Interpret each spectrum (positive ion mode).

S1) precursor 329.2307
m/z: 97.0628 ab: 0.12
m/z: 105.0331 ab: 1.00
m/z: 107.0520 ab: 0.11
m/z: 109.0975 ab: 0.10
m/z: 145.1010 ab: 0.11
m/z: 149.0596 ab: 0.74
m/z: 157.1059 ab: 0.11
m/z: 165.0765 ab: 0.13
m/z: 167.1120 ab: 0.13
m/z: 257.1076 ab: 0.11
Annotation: Ion formula probably C18H33O5+. Confidence 0.81. Retention time: 5.2 min.
Possible structures for C18H32O5 [M+H]+ (probability): 0.13 CCCCCC1CCCCCC(O)CC(O)C(O)C=CC(=O)O1; 0.87 something else
Peaks: 149.0596 C9H9O2+; 145.1010 C11H13+; 105.0331 C7H5O+

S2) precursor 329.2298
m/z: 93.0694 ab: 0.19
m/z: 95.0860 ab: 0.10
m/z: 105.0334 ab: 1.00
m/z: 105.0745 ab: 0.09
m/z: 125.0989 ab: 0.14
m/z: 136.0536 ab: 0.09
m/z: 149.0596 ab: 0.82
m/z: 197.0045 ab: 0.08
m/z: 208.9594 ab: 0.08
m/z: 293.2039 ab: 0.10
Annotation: Ion formula probably C18H33O5+. This scan alone may not settle the call. Confidence 0.79. Retention time: 5.3 min.
Possible structures for C18H32O5 [M+H]+ (probability): 0.09 CCCCCC1CCCCCC(O)CC(O)C(O)C=CC(=O)O1; 0.91 something else
Peaks: 149.0596 C9H9O2+; 105.0334 C7H5O+; 95.0860 C7H11+; 93.0694 C7H9+

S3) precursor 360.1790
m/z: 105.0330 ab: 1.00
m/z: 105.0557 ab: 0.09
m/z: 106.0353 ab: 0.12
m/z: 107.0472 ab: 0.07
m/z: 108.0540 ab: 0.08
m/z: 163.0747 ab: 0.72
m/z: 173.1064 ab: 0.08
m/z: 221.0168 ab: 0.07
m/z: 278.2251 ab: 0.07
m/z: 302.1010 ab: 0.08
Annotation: Ion formula probably C20H26NO5+. Confidence 0.86. Retention time: 5.4 min.
Peaks: 302.1010 C16H16NO5+ (C4H10 lost); 163.0747 C10H11O2+; 105.0330 C7H5O+

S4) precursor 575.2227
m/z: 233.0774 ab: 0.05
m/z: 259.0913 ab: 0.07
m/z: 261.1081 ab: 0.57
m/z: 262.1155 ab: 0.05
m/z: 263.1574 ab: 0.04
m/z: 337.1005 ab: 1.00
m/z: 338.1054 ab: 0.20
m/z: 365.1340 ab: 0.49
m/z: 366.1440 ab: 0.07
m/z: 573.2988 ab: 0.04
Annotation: Likely formula C31H36O9 ([M+Na]+, ion C31H36NaO9+). Much of the strong signal is not assigned to this ion. Retention time: 5.4 min.

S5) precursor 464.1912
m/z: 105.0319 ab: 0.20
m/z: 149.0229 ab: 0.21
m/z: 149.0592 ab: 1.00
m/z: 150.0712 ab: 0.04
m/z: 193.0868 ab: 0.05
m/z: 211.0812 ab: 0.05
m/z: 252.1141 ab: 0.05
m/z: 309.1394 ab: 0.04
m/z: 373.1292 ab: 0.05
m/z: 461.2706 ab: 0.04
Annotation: Likely formula C23H26O9 ([M+NH4]+, ion C23H30NO9+). This scan alone may not settle the call. Confidence 0.90. Retention time: 5.5 min.
Possible structures for C23H26O9 [M+NH4]+ (probability): 0.07 O=C(OCCOCCOC(=O)c1ccccc1C(=O)OCCOCCO)c1ccccc1 (in silico); 0.07 O=C(OCCOCCOCCOCCOC(=O)c1ccccc1C(=O)O)c1ccccc1 (in silico); 0.86 something else
Peaks: 211.0812 C7H15O7+; 149.0592 C9H9O2+; 149.0229 C8H5O3+

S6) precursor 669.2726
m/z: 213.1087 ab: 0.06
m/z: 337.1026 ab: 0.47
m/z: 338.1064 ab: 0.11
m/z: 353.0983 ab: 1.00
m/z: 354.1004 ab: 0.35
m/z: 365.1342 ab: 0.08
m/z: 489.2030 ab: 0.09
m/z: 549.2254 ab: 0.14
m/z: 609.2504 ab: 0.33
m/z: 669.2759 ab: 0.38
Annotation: Ion formula probably C30H46NaO15+. This scan alone may not settle the call. Confidence 0.62. Retention time: 5.6 min.
Peaks: 669.2759 precursor; 609.2504 C28H42NaO13+ (C2H4O2 lost); 213.1087 C9H18NaO4+

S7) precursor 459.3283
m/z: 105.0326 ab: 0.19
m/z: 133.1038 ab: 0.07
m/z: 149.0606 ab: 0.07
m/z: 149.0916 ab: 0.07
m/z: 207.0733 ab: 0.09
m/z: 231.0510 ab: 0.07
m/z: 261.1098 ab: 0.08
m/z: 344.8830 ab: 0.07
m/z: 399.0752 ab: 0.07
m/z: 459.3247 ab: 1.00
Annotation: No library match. No formula scored well. Fragments with one fitting formula: 149.0916 C5H13N2O3+. Retention time: 5.7 min.

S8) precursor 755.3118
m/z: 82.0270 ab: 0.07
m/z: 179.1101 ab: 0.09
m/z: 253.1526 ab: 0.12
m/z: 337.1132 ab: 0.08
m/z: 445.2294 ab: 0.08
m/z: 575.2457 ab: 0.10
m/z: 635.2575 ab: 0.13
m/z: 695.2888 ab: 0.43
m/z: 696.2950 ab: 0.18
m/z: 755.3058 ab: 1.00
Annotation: Ion formula probably C34H52NaO17+. This scan alone may not settle the call. Retention time: 5.7 min.

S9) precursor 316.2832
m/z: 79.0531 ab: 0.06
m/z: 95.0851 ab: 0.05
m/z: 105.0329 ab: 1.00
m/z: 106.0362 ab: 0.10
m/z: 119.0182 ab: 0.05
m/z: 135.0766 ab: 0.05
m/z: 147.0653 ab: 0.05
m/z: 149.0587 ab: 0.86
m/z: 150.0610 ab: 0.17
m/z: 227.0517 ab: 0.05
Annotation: Ion formula probably C18H38NO3+. Retention time: 5.9 min.

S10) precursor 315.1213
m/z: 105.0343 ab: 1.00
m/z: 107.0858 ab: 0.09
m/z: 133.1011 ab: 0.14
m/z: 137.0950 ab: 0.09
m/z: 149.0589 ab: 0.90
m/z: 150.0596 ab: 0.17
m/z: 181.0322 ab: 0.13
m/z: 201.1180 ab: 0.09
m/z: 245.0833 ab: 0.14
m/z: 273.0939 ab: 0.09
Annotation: Ion formula probably C18H19O5+. Retention time: 5.9 min.

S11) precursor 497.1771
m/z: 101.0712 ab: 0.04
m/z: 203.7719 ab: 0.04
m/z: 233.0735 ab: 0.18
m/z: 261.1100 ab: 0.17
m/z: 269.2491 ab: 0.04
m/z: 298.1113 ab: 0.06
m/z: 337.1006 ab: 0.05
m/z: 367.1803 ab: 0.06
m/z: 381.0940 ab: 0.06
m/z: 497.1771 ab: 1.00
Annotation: Ion formula probably C25H30NaO9+. This scan alone may not settle the call. Retention time: 5.9 min.

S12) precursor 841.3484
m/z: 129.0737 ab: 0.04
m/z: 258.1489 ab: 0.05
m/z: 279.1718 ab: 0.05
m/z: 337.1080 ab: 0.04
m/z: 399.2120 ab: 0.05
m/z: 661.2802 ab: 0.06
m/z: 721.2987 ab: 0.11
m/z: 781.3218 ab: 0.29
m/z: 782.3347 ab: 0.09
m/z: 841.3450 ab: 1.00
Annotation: Ion formula probably C38H58NaO19+. This scan alone may not settle the call. Confidence 0.71. Retention time: 5.9 min.
Peaks: 841.3450 precursor; 781.3218 C36H54NaO17+ (C2H4O2 lost); 721.2987 C34H50NaO15+; 661.2802 C32H46NaO13+; 399.2120 C22H32NaO5+; 337.1080 C11H22NaO10+; 279.1718 C18H24NaO+

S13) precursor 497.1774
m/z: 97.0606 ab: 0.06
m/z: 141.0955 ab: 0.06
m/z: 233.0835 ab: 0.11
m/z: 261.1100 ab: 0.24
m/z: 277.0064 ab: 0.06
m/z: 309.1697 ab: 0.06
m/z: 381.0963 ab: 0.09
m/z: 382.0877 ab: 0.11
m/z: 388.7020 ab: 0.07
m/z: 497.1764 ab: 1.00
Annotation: Ion formula probably C25H30NaO9+. This scan alone may not settle the call. Retention time: 5.9 min.

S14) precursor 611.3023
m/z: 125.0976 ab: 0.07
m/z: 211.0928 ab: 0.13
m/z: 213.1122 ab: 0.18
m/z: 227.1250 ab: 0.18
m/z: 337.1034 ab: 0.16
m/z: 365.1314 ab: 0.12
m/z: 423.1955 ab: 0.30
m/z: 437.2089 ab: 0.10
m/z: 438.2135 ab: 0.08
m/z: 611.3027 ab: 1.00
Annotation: Composition C29H48NaO12+; not identified further. This scan alone may not settle the call. Retention time: 6.0 min.

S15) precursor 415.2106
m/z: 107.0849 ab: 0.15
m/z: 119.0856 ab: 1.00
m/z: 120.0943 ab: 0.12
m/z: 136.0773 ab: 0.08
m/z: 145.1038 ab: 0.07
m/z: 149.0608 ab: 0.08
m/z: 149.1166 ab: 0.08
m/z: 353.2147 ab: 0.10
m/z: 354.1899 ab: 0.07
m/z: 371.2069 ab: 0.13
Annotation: Likely formula C24H30O6 ([M+H]+, ion C24H31O6+). Confidence 0.74. Retention time: 6.1 min.
Peaks: 149.1166 C7H17O3+; 119.0856 C9H11+; 107.0849 C8H11+

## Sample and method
Source: Homo sapiens
MS platform: maXis
Study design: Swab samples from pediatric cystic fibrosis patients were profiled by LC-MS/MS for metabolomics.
Clinical group: pediatric cystic fibrosis
Method: maXis LC-MS/MS
Project: Pediatric CF samples
Keywords: Cystic fibrosis, pediatric
